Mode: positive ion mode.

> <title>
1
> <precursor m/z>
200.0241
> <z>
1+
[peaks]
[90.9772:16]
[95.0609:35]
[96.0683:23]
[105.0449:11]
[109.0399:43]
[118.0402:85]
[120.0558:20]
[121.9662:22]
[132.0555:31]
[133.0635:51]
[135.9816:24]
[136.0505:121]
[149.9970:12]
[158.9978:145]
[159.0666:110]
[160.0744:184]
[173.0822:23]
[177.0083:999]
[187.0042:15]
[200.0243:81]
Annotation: Reads as iron adduct ion (FeC6H12N2O2+). Confidence 0.57. Observed at 12.6 min.

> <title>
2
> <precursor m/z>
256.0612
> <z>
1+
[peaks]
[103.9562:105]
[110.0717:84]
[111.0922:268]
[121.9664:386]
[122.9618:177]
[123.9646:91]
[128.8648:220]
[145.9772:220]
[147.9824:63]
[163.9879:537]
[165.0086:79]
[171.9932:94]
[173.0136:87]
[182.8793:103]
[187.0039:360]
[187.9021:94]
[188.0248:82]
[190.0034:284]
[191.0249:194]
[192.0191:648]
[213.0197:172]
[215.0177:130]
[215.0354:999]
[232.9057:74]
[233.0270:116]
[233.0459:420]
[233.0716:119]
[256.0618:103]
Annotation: Reads as iron adduct ion (FeC8H16N4O2+). Confidence 0.85. Observed at 12.7 min.

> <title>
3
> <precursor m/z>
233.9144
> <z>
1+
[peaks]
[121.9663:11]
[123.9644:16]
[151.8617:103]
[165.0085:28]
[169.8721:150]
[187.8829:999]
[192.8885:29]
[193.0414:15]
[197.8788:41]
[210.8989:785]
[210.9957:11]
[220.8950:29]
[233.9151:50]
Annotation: Likely inorganic or metal-containing ion. Confidence 0.80. Observed at 12.7 min.

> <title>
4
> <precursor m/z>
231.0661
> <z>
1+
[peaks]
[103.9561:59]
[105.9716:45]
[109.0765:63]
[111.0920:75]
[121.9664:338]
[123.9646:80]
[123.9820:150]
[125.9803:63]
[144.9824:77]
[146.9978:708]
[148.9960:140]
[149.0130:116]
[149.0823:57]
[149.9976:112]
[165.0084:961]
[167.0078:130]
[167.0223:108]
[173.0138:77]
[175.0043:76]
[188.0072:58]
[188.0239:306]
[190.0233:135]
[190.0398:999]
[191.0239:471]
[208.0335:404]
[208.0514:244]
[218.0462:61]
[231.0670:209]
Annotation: Reads as iron adduct ion (FeC7H17N3O2+). Confidence 0.83. Observed at 12.8 min.

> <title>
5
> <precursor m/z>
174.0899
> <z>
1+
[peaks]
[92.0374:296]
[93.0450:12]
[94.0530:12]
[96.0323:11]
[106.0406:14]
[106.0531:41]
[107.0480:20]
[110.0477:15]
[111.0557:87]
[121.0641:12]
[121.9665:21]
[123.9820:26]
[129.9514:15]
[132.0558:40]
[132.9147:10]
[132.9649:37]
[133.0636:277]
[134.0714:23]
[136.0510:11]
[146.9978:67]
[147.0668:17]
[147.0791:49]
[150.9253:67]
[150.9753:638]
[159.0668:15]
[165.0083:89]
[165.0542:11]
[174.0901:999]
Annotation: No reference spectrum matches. No confident formula. Low-mass fragments fit 132.0558 C7H6N3+. Observed at 12.8 min.

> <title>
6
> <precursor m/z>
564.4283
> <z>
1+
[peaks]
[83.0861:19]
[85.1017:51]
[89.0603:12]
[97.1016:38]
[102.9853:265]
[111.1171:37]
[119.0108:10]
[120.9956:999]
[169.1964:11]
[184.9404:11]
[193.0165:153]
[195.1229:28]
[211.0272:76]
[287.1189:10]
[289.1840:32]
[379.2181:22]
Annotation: Likely formula C30H58O6S ([M+NH4]+, ion C30H62NO6S+). Confidence 0.83. Observed at 12.9 min.
Peak assignments: 85.1017 = C6H13+ | 102.9853 = C3H3O2S+ | 120.9956 = C3H5O3S+ | 193.0165 = C6H9O5S+ | 211.0272 = C6H11O6S+
Structure candidates for C30H58O6S [M+NH4]+, most likely first: Propanoic acid, 3,3'-sulfonylbis-, didodecyl ester, CCCCCCCCCCCCOC(=O)CCS(=O)(=O)CCC(=O)OCCCCCCCCCCCC (46%) | other (54%)

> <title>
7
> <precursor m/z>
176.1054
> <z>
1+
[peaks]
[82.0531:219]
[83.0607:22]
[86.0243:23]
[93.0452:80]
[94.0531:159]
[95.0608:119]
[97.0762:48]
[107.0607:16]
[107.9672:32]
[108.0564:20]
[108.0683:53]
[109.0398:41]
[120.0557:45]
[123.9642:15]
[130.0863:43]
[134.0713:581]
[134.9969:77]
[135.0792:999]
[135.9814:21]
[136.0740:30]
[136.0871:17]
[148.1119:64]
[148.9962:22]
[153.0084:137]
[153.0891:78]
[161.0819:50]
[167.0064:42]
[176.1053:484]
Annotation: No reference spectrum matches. No confident formula. Low-mass fragments fit 148.1119 C10H14N+, 134.0713 C7H8N3+. Observed at 13.0 min.

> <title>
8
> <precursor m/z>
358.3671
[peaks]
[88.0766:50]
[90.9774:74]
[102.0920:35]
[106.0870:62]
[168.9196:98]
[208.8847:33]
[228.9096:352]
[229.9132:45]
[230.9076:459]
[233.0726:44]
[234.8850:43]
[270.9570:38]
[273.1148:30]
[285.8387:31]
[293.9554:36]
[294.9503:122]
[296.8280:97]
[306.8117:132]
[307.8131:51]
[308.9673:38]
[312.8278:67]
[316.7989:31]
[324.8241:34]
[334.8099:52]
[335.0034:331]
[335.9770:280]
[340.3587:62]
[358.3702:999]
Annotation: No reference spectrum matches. No confident formula. Mass differences fit H2O to 340.3587. Low-mass fragments fit 106.0870 C4H12NO2+, 102.0920 C5H12NO+, 88.0766 C4H10NO+. Observed at 13.1 min.

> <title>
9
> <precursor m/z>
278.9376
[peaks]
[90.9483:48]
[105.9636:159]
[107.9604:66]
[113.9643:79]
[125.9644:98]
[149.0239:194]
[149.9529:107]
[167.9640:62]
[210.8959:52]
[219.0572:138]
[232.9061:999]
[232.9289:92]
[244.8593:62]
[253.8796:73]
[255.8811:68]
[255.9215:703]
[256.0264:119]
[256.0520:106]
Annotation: Likely inorganic or metal-containing ion. Confidence 0.80. Observed at 13.1 min.

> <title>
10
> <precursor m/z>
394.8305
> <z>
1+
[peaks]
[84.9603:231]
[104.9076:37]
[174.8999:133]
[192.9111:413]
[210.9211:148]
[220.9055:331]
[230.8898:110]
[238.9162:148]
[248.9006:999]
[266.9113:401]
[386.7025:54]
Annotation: Likely inorganic or metal-containing ion. Confidence 0.80. Observed at 13.2 min.

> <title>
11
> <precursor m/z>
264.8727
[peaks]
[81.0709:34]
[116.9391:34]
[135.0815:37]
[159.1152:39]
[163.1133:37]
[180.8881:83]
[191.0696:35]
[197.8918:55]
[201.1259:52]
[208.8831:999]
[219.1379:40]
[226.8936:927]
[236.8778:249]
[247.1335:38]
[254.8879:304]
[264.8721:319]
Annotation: Likely inorganic or metal-containing ion. Confidence 0.80. Observed at 13.6 min.

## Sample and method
Source given for the study: environmental samples
Acquired on: Q Exactive
Preparation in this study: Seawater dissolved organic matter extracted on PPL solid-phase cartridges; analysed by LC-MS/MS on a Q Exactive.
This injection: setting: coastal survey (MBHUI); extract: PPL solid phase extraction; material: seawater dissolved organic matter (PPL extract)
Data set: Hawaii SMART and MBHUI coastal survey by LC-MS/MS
